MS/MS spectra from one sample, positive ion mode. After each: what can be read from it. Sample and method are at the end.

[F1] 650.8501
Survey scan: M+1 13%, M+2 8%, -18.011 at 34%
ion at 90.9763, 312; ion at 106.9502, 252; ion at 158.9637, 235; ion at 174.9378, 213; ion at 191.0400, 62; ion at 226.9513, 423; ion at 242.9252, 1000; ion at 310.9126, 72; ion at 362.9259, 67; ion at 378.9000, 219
Likely inorganic or metal-containing ion. RT 61 s. CE 35.

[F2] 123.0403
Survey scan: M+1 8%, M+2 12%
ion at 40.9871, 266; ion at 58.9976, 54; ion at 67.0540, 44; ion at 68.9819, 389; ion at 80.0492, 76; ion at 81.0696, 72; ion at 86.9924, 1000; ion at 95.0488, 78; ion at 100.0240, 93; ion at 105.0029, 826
Unassigned. RT 52 s. CE 35.

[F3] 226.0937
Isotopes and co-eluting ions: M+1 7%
ion at 45.0333, 396 (C2H5O+); ion at 70.0397, 149; ion at 80.9448, 47; ion at 91.0539, 302; ion at 110.0345, 113 (C4H4N3O+); ion at 116.9657, 73; ion at 135.0296, 162 (C5H3N4O+ (C3H9NO2 lost)); ion at 142.9815, 41; ion at 152.0562, 1000 (C5H6N5O+ (C3H6O2 lost)); ion at 153.0403, 112 (C5H5N4O2+ (C3H7NO lost))
[M+H]+ of C8H11N5O3; a weak lead is Acyclovir, Nc1nc(O)c2ncn(COCCO)c2n1 or something close to it. Class: Imidazopyrimidines. RT 122 s. CE 35.
Candidates for C8H11N5O3 [M+H]+, with the chance of each: Acyclovir, Nc1nc(O)c2ncn(COCCO)c2n1, p=0.38; 2-amino-7-(2-hydroxyethoxymethyl)-1H-purin-6-one, Nc1nc2ncn(COCCO)c2c(=O)[nH]1, p=0.05; Nc1nc2nn(COCCO)cc2c(=O)[nH]1, p=0.05; 6-amino-7-(2-hydroxyethoxymethyl)-1H-purin-2-one, Nc1[nH]c(=O)nc2ncn(COCCO)c12, p=0.05; 2-amino-9-[2-(hydroxymethoxy)ethyl]-1H-purin-6-one, Nc1nc2c(ncn2CCOCO)c(=O)[nH]1, p=0.04; something else, p=0.43

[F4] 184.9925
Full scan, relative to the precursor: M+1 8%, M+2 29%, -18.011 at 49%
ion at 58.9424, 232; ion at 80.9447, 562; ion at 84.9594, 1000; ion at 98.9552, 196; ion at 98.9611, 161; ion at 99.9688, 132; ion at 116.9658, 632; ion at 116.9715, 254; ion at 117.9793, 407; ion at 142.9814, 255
Likely inorganic or metal-containing ion. RT 122 s. CE 35.

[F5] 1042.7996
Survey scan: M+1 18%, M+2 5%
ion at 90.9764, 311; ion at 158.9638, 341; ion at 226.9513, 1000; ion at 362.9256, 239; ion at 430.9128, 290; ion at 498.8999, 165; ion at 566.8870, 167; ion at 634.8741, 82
Likely salt cluster ion: C15H11O26F6Na14+. RT 60 s. CE 35.

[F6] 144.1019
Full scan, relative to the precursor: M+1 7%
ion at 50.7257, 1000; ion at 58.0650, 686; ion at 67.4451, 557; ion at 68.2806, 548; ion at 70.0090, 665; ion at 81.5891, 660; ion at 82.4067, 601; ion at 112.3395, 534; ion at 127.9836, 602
Ion formula C7H14NO2+; adduct and structure open. Much of the strong signal is not assigned to this ion. RT 74 s. CE 35.

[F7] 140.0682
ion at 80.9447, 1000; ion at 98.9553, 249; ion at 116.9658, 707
Ion formula C5H11NNaO2+; adduct and structure open. Another ion of the same compound would help confirm this. Much of the strong signal is not assigned to this ion. The spectrum may be mixed. RT 85 s. CE 35.

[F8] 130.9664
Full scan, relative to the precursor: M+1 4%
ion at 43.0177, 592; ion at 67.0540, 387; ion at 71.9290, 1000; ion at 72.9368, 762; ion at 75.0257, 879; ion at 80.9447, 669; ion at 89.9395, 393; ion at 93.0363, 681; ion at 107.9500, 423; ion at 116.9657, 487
No confident match or formula. RT 48 s. CE 35.

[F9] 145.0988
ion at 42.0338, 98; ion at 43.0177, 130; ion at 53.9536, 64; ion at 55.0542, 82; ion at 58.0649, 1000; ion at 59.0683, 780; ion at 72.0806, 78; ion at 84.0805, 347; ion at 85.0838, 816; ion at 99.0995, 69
Low-mass fragments fit 84.0805 C5H10N+, 72.0806 C4H10N+, 58.0649 C3H8N+, 55.0542 C4H7+, 43.0177 C2H3O+, 42.0338 C2H4N+. The spectrum may be mixed. RT 73 s. CE 35.

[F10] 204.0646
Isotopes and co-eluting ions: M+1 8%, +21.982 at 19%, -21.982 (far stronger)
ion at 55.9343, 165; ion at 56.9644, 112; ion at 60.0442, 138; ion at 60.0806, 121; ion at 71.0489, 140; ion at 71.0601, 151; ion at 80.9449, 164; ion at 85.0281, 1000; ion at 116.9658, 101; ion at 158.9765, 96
Low-mass fragments fit 85.0281 C4H5O2+, 71.0601 C3H7N2+, 71.0489 C4H7O+, 60.0806 C3H10N+, 60.0442 C2H6NO+. RT 100 s. CE 35.

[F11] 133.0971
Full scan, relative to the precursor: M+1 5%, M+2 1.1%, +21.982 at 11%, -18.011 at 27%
ion at 70.0648, 1000 (C4H8N+ (CH5NO2 lost)); ion at 116.0702, 83 (C5H10NO2+ (NH3 lost))
[M+H]+ of C5H12N2O2, probably Ornithine, NCCCC(N)C(=O)O. Class: Carboxylic acids and derivatives. RT 53 s. CE 35.
Candidates for C5H12N2O2 [M+H]+, with the chance of each: Ornithine, NCCCC(N)C(=O)O, p=0.83; something else, p=0.17

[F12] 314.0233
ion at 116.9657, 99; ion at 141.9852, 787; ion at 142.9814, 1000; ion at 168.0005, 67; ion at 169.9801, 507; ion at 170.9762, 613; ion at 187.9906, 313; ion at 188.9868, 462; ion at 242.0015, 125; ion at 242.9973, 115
Likely inorganic or metal-containing ion. RT 92 s. CE 35.

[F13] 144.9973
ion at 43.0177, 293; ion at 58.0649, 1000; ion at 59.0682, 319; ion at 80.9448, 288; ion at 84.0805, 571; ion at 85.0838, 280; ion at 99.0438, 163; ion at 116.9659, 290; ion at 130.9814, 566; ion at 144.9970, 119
Not annotated. The spectrum may be mixed. RT 77 s. CE 35.

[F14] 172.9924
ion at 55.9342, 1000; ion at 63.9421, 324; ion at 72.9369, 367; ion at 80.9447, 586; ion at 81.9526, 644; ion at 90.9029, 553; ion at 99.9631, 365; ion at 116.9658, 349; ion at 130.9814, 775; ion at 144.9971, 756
Likely inorganic or metal-containing ion. The spectrum may be mixed. RT 77 s. CE 35.

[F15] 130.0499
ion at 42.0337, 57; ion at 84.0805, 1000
Ion formula C5H8NO3+; adduct and structure open. Much of the strong signal is not assigned to this ion. The spectrum may be mixed. RT 71 s. CE 35.

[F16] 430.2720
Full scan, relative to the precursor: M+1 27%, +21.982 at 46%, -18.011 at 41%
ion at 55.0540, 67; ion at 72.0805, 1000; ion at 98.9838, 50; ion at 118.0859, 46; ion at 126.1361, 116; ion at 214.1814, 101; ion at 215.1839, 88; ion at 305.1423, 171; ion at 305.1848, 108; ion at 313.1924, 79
Low-mass fragments fit 72.0805 C4H10N+, 55.0540 C4H7+. RT 83 s. CE 35.

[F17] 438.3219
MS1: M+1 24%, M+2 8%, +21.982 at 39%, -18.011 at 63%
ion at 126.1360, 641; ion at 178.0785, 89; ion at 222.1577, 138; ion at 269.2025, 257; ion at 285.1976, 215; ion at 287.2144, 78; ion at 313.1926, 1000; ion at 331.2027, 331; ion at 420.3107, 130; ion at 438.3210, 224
Neutral losses: H2O to 420.3107. RT 81 s. CE 35.

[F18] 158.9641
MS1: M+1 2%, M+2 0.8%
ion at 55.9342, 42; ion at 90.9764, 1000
Likely inorganic or metal-containing ion. RT 56 s. CE 35.

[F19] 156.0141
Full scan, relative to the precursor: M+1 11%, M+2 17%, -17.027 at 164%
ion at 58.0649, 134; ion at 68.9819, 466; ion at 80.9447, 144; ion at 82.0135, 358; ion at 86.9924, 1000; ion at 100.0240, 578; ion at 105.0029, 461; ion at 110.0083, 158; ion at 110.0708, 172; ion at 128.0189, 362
Likely magnesium adduct ion: MgC4H6NO4+. RT 51 s. CE 35.

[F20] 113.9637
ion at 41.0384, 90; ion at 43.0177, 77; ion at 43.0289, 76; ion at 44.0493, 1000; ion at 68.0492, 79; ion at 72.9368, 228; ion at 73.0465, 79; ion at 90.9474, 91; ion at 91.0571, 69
Unknown. The spectrum may be mixed. RT 78 s. CE 35.

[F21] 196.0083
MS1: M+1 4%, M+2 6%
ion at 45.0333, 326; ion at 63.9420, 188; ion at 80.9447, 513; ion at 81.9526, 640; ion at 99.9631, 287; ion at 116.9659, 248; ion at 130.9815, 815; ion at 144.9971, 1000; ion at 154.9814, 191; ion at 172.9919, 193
Likely inorganic or metal-containing ion. RT 79 s. CE 35.

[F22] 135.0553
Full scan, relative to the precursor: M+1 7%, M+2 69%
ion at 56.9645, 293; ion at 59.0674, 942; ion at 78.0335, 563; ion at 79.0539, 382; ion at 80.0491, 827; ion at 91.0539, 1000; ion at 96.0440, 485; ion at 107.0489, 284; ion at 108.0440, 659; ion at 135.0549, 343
Ion C7H7N2O+, likely [M+H]+ of C7H6N2O; structure open. RT 99 s. CE 35.

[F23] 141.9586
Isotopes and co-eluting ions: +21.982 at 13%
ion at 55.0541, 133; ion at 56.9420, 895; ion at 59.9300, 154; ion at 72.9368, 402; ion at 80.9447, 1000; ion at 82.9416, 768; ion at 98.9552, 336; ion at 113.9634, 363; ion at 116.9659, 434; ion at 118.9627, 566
Likely inorganic or metal-containing ion. RT 83 s. CE 35.

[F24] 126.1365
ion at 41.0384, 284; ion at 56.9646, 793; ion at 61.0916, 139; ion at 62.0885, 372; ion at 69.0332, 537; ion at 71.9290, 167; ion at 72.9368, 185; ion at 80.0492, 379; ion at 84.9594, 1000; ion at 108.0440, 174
No annotation. The spectrum may be mixed. RT 36 s. CE 35.

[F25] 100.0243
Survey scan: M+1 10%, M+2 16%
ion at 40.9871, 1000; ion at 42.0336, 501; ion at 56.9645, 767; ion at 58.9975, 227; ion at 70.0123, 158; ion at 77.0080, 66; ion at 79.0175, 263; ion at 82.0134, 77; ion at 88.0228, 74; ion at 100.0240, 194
No confident match or formula. RT 52 s. CE 35.

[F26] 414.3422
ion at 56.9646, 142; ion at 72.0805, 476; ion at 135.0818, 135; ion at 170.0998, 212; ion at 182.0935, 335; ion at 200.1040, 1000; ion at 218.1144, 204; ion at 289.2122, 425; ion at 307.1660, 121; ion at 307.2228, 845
Low-mass fragments fit 72.0805 C4H10N+. RT 83 s. CE 35.

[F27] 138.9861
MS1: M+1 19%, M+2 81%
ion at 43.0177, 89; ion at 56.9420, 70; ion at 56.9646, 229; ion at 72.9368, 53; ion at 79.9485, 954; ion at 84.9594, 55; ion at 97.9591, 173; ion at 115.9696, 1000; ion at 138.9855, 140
Likely inorganic or metal-containing ion. RT 8 s. CE 35.

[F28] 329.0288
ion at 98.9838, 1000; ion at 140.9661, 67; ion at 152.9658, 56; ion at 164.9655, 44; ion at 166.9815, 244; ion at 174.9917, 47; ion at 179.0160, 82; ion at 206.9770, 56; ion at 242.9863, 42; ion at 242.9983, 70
Likely inorganic or metal-containing ion. The spectrum may be mixed. RT 108 s. CE 35.

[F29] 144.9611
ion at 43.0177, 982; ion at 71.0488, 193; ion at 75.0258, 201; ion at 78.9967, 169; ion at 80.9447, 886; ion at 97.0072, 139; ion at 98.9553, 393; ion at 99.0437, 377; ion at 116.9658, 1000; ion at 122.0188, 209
Neutral losses: CO to 116.9658, CH2O2 to 98.9553, CH2O2 + H2O to 80.9447. The spectrum may be mixed. RT 37 s. CE 35.

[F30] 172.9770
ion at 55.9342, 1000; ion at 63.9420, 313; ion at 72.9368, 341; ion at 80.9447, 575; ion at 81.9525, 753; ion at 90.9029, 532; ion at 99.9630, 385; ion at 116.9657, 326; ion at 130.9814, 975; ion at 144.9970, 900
Likely inorganic or metal-containing ion. The spectrum may be mixed. RT 78 s. CE 35.

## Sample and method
Species: Homo sapiens
Instrument: Thermo Orbitrap Fusion Lumos Tribrid
Sample metadata: clinical group: leukemia, long-term responder to CD19 CAR T therapy; treatment: CD19 CAR T cell therapy; time: day 28 after CAR T infusion; method: reversed-phase positive; material: bone marrow serum; outcome: Long-term responders
Dataset: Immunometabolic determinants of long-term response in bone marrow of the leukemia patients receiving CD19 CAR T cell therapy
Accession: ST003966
